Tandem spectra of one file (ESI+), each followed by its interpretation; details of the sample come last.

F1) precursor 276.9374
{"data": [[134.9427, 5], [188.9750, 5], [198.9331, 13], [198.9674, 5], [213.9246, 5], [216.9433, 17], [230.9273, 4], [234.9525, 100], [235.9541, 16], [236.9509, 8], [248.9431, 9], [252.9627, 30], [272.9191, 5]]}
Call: Likely inorganic or metal-containing ion. tR 1.9 min.

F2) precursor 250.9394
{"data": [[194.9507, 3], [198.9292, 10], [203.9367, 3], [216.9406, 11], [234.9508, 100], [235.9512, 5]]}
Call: Likely inorganic or metal-containing ion. tR 1.9 min.

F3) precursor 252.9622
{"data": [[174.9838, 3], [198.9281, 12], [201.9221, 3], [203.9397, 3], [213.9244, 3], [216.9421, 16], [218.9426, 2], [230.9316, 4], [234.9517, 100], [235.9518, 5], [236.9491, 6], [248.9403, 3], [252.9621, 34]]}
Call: Likely inorganic or metal-containing ion. tR 2.0 min.

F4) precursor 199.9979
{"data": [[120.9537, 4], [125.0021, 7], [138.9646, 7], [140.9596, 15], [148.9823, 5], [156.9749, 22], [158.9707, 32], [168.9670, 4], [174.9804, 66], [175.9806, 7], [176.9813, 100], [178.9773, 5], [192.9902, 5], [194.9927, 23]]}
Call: Likely inorganic or metal-containing ion. tR 2.0 min.

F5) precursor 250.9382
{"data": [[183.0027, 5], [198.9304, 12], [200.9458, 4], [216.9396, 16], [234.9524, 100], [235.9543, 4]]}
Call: Likely inorganic or metal-containing ion. tR 2.1 min.

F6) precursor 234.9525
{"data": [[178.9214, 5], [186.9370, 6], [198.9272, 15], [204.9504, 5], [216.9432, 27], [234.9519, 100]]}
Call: Likely inorganic or metal-containing ion. tR 2.2 min.

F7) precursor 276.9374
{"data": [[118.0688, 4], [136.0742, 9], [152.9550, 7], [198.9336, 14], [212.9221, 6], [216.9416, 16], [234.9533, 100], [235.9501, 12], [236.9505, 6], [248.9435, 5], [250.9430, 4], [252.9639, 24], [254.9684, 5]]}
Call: Likely inorganic or metal-containing ion. tR 2.3 min.

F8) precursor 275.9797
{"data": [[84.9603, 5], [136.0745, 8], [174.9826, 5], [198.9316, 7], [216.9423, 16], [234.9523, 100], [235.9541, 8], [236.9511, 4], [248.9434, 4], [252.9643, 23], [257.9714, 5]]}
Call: Likely inorganic or metal-containing ion. tR 2.3 min.

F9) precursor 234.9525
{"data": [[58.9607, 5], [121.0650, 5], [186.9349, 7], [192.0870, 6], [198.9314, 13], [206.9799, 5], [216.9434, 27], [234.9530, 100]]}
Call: Likely inorganic or metal-containing ion. tR 2.3 min.

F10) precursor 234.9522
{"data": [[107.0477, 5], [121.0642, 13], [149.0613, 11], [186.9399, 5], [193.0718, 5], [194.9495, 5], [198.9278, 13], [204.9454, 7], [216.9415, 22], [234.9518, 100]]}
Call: Likely metal adduct ion. tR 2.3 min.

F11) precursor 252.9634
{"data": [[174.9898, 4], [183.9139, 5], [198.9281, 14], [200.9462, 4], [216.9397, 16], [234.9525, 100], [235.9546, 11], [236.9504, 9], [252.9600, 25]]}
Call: Likely inorganic or metal-containing ion. tR 2.5 min.

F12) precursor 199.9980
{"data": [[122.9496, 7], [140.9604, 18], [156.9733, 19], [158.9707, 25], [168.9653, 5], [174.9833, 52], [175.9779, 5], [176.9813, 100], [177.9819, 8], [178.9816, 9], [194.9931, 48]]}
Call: Likely inorganic or metal-containing ion. tR 2.5 min.

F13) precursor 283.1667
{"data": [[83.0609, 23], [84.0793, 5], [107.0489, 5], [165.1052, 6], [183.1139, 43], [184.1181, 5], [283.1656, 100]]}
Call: Fragments with one fitting formula: 83.0609 C4H7N2+. Formula candidates: C14H23N2O4+ (66% of fragment height). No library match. tR 2.7 min.

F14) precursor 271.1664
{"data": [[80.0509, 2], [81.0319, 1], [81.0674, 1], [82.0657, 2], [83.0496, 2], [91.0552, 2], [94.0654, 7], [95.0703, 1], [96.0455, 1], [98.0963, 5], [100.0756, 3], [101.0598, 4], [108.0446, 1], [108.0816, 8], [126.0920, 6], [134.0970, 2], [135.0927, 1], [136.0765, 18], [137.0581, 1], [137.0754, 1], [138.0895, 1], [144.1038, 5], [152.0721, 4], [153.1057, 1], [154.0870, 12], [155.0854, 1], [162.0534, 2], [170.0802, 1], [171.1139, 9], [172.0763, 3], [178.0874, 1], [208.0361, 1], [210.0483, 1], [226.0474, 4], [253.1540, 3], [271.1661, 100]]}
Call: C13H23N2O4+; most likely C13H22N2O4 as [M+H]+. No structure assigned. tR 2.9 min.
Assigned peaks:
m/z 271.1661 C13H23N2O4+ (precursor)
m/z 253.1540 C13H21N2O3+
m/z 178.0874 C10H12NO2+
m/z 172.0763 C11H10NO+
m/z 171.1139 C8H15N2O2+
m/z 155.0854 C12H11+
m/z 154.0870 C8H12NO2+
m/z 152.0721 C8H10NO2+
m/z 144.1038 C7H14NO2+
m/z 136.0765 C8H10NO+
m/z 135.0927 C8H11N2+
m/z 134.0970 C9H12N+
m/z 126.0920 C7H12NO+
m/z 108.0816 C7H10N+
m/z 108.0446 C6H6NO+
m/z 101.0598 C5H9O2+
m/z 100.0756 C5H10NO+
m/z 98.0963 C6H12N+
m/z 96.0455 C5H6NO+
m/z 94.0654 C6H8N+
m/z 91.0552 C7H7+
m/z 83.0496 C5H7O+
m/z 82.0657 C5H8N+
m/z 80.0509 C5H6N+
Possible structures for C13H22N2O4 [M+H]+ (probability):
O=C(O)CCCCN=CCC=NCCCCC(=O)O (in silico) (10%)
not listed (90%)

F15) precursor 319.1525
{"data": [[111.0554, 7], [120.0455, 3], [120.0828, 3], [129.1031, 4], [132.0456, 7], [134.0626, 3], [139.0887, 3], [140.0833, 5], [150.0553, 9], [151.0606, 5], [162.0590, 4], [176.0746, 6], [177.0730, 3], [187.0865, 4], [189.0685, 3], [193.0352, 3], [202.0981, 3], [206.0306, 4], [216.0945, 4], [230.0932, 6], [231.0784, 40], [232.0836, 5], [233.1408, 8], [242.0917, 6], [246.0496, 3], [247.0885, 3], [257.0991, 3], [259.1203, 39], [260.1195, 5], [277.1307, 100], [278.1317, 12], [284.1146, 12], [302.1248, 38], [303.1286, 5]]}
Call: Ion formula probably C14H19N6O3+. A better scan would help confirm this. tR 2.9 min.
Assigned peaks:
m/z 302.1248 C14H16N5O3+
m/z 284.1146 C14H14N5O2+
m/z 277.1307 C13H17N4O3+
m/z 259.1203 C13H15N4O2+
m/z 233.1408 C12H17N4O+
m/z 231.0784 C12H11N2O3+
m/z 230.0932 C12H12N3O2+
m/z 187.0865 C11H11N2O+
m/z 150.0553 C8H8NO2+
m/z 140.0833 C6H10N3O+
m/z 132.0456 C8H6NO+
m/z 129.1031 C6H13N2O+
m/z 111.0554 C5H7N2O+

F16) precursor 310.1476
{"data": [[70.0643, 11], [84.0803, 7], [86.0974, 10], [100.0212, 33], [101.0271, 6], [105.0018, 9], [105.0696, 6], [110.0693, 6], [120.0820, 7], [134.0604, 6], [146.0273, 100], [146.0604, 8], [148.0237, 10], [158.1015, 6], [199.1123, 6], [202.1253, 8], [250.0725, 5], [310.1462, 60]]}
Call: Ion formula probably C16H24NO3S+. A better scan would help confirm this. tR 3.0 min.
Assigned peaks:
m/z 310.1462 C16H24NO3S+ (precursor)
m/z 199.1123 C14H15O+
m/z 158.1015 C8H16NS+
m/z 146.0604 C9H8NO+
m/z 146.0273 C5H8NO2S+
m/z 134.0604 C8H8NO+
m/z 120.0820 C8H10N+
m/z 105.0696 C8H9+
m/z 105.0018 C3H5O2S+
m/z 100.0212 C4H6NS+
m/z 86.0974 C5H12N+
m/z 84.0803 C5H10N+
m/z 70.0643 C4H8N+
Possible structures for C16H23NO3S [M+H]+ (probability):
CCC(C)(C)c1ccc(OCC2NC(C(=O)O)CS2)cc1 (21%)
Cc1ccc(C(C)(C)C)c(OCC2NC(C(=O)O)CS2)c1 (4%)
not listed (75%)

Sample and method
Source: Mus musculus
Instrument: maXis
Study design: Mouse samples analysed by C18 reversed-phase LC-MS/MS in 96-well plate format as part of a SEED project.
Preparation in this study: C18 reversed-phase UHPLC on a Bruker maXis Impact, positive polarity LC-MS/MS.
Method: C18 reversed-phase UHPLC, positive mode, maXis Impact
Project: SEED - select analysis files
